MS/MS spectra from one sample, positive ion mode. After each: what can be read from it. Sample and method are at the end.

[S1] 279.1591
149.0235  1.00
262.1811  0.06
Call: Likely formula C16H22O4 ([M+H]+, ion C16H23O4+). Confidence 0.98. RT = 10.4 min.
Peak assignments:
149.0235 = C8H5O3+
Ranked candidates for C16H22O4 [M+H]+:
0.30 Dibutyl phthalate, CCCCOC(=O)c1ccccc1C(=O)OCCCC
0.11 Diisobutyl phthalate, CC(C)COC(=O)c1ccccc1C(=O)OCC(C)C
0.07 MEHP, CCCCC(CC)COC(=O)c1ccccc1C(=O)O
0.05 Octyl hydrogen phthalate, CCCCCCCCOC(=O)c1ccccc1C(=O)O
0.47 not listed

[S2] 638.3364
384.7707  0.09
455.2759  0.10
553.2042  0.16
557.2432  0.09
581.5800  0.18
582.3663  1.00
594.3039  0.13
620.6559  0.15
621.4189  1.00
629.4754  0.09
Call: Tentative composition C33H54NO7P2+. Another ion of the same compound would help confirm this. Much of the strong signal is not assigned to this ion. RT = 12.3 min

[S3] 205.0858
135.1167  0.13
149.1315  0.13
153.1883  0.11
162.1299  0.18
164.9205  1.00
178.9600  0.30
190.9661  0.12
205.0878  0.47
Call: Reads as inorganic or metal-containing ion. A better scan would help confirm this. Confidence 0.78. RT = 11.4 min

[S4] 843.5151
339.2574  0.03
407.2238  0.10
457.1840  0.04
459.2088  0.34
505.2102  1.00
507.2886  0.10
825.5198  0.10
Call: Tentative composition C46H77NaO10P+. A better scan would help confirm this. RT = 13.7 min

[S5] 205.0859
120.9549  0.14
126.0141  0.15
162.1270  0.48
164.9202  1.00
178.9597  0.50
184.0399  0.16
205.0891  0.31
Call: Reads as inorganic or metal-containing ion. A better scan would help confirm this. Confidence 0.78. RT = 11.9 min

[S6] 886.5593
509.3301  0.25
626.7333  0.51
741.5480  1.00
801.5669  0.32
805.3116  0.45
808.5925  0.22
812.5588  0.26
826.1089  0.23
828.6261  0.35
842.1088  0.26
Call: Tentative composition C50H81NO10P+. Another ion of the same compound would help confirm this. RT = 12.9 min

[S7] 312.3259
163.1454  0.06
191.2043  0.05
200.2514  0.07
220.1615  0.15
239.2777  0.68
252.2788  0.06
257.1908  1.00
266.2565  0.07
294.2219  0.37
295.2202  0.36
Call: Tentative composition C20H42NO+. Another ion of the same compound would help confirm this. Much of the strong signal is not assigned to this ion. RT = 13.4 min

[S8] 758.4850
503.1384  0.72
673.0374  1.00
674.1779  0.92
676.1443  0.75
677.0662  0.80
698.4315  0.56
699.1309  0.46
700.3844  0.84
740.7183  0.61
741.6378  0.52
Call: Tentative composition C44H64N5O6+. Another ion of the same compound would help confirm this. Much of the strong signal is not assigned to this ion. RT = 10.8 min

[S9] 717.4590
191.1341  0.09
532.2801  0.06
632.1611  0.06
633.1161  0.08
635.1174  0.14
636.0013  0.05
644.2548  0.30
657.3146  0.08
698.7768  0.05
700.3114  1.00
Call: Tentative composition C42H61N4O6+. A better scan would help confirm this. Much of the strong signal is not assigned to this ion. RT = 10.8 min

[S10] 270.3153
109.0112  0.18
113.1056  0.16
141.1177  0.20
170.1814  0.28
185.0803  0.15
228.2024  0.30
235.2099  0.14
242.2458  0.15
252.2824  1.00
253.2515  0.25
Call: Tentative composition C18H40N+. Much of the strong signal is not assigned to this ion. RT = 11.5 min

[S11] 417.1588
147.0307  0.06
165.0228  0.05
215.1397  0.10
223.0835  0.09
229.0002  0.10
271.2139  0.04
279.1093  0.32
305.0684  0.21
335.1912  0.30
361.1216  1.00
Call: Tentative composition C19H31O6P2+. A better scan would help confirm this. Much of the strong signal is not assigned to this ion. RT = 12.6 min

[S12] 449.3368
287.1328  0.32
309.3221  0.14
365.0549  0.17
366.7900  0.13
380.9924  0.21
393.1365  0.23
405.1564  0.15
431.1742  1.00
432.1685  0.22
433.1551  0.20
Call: Tentative composition C26H45N2O4+. A better scan would help confirm this. Much of the strong signal is not assigned to this ion. RT = 12.9 min

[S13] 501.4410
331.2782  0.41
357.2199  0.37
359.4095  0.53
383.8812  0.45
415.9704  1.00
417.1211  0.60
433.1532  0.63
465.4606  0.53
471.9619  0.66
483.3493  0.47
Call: Ion formula C32H57N2O2+; adduct and structure open. Another ion of the same compound would help confirm this. Much of the strong signal is not assigned to this ion. RT = 12.6 min

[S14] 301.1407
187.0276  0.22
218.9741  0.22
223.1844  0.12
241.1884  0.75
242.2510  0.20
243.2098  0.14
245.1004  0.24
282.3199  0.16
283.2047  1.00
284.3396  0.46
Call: Ion formula C16H22NaO4+; adduct and structure open. Another ion of the same compound would help confirm this. Much of the strong signal is not assigned to this ion. RT = 13.2 min

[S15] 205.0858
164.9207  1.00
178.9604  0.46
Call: Reads as inorganic or metal-containing ion. Confidence 0.80. RT = 12.4 min

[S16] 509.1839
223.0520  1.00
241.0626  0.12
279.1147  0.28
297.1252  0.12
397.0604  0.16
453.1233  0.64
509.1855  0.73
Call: Reads as metal adduct ion. Confidence 0.66. RT = 12.1 min

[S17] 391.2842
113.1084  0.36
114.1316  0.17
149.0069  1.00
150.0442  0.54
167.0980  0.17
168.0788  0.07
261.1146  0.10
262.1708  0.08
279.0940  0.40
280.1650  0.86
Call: Tentative composition C24H39O4+. A better scan would help confirm this. Much of the strong signal is not assigned to this ion. RT = 13.6 min

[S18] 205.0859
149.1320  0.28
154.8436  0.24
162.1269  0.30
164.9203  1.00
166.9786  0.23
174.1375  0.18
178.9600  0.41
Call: Reads as inorganic or metal-containing ion. A better scan would help confirm this. Confidence 0.78. RT = 13.3 min

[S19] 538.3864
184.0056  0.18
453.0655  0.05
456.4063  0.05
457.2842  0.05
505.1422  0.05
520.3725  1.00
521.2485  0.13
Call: Ion formula C27H57NO7P+; adduct and structure open. A better scan would help confirm this. RT = 10.1 min

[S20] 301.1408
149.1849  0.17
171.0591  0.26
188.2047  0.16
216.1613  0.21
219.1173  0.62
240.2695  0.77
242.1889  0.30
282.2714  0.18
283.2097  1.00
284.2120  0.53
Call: Ion formula C16H22NaO4+; adduct and structure open. Another ion of the same compound would help confirm this. Much of the strong signal is not assigned to this ion. RT = 11.4 min

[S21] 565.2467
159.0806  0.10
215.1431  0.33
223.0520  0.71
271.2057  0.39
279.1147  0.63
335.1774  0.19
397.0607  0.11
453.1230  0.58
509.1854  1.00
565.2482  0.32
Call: Tentative composition C29H43O7P2+. Confidence 0.58. RT = 12.0 min.
Peak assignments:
565.2482 = C29H43O7P2+ (precursor)
509.1854 = C25H35O7P2+ loss of C4H8
453.1230 = C21H27O7P2+
397.0607 = C17H19O7P2+
335.1774 = C19H28O3P+
279.1147 = C15H20O3P+
271.2057 = C19H27O+
223.0520 = C11H12O3P+
215.1431 = C15H19O+
159.0806 = C11H11O+

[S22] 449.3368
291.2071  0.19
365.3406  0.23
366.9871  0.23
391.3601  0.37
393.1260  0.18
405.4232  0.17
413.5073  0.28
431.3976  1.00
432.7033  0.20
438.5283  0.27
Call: Tentative composition C26H45N2O4+. A better scan would help confirm this. Much of the strong signal is not assigned to this ion. RT = 13.5 min

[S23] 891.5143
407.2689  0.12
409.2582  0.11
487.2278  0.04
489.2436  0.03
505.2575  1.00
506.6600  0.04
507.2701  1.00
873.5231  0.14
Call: Likely formula C50H77O10P ([M+Na]+, ion C50H77NaO10P+). A better scan would help confirm this. Confidence 0.74. RT = 13.0 min.
Peak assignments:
409.2582 = C23H37O6+
407.2689 = C22H41NaO3P+

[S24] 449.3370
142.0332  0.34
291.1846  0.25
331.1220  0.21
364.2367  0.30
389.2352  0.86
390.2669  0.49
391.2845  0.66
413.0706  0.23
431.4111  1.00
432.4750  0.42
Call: Tentative composition C26H45N2O4+. A better scan would help confirm this. Much of the strong signal is not assigned to this ion. RT = 11.1 min

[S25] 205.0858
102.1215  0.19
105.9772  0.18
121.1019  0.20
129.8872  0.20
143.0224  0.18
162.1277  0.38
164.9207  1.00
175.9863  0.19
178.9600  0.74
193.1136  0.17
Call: Reads as inorganic or metal-containing ion. A better scan would help confirm this. Confidence 0.78. RT = 10.6 min

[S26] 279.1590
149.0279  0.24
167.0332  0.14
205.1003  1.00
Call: Tentative composition C16H23O4+. RT = 11.5 min

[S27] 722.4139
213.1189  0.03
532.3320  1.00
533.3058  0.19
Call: [M+Na]+ of C42H57N3O6; best candidate, uncertain: Antioxidant TH-1790, Cc1cc(C(C)(C)C)c(O)c(C)c1Cn1c(=O)n(Cc2c(C)cc(C(C)(C)C)c(O)c2C)c(=O)n(Cc2c(C)cc(C(C)(C)C)c(O)c2C)c1=O. A better scan would help confirm this. Confidence 0.53. RT = 10.6 min.
Peak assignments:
533.3058 = C37H41O3+
532.3320 = C36H42N3O+
Ranked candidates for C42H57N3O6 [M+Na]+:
0.53 Antioxidant TH-1790, Cc1cc(C(C)(C)C)c(O)c(C)c1Cn1c(=O)n(Cc2c(C)cc(C(C)(C)C)c(O)c2C)c(=O)n(Cc2c(C)cc(C(C)(C)C)c(O)c2C)c1=O
0.03 CCc1cc(Cn2c(=O)n(Cc3cc(CC)c(O)c(C(C)(C)C)c3)c(=O)n(Cc3cc(CC)c(O)c(C(C)(C)C)c3)c2=O)cc(C(C)(C)C)c1O
0.03 CC(C)c1cc(Cn2c(=O)n(Cc3cc(C(C)C)c(O)c(C(C)C)c3)c(=O)n(Cc3cc(C(C)C)c(O)c(C(C)C)c3)c2=O)cc(C(C)C)c1O
0.41 not listed

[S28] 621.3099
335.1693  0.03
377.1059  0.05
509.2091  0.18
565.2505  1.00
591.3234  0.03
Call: Tentative composition C33H51O7P2+. A better scan would help confirm this. RT = 12.8 min

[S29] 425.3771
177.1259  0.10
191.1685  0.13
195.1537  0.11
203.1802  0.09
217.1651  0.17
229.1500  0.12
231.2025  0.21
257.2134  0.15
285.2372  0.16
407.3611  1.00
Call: Tentative composition C30H49O+. Much of the strong signal is not assigned to this ion. RT = 12.7 min

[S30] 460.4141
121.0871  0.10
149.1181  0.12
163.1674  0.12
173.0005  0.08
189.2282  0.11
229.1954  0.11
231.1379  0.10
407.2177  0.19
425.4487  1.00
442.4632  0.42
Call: Tentative composition C30H54NO2+. Much of the strong signal is not assigned to this ion. RT = 12.7 min

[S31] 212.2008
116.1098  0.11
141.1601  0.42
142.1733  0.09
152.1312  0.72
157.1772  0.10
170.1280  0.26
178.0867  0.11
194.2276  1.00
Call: Tentative composition C13H26NO+. Much of the strong signal is not assigned to this ion. RT = 11.0 min

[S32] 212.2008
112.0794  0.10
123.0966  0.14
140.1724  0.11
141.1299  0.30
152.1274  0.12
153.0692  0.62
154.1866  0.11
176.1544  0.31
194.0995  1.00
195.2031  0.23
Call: Tentative composition C13H26NO+. A better scan would help confirm this. Much of the strong signal is not assigned to this ion. RT = 10.3 min

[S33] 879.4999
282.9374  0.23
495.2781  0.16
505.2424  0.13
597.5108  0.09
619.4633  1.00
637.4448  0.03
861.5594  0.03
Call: Probably PI 38:8, C47H75O13P, as [M+H]+. Confidence 0.73. RT = 13.3 min.
Peak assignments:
597.5108 = C36H69O6+

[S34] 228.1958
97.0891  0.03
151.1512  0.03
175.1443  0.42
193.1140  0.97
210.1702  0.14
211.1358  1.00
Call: Ion formula C13H26NO2+; adduct and structure open. A better scan would help confirm this. Much of the strong signal is not assigned to this ion. RT = 10.3 min

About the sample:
Organism: Homo sapiens
Instrument: LTQ Orbitrap Velos
Treatment: mock infection
Strain: Huh7 cell line
Material: cultured cells (lipid extract)
Method: positive ion mode lipidomics, LC-MS/MS
Time: 24 h post infection
Title: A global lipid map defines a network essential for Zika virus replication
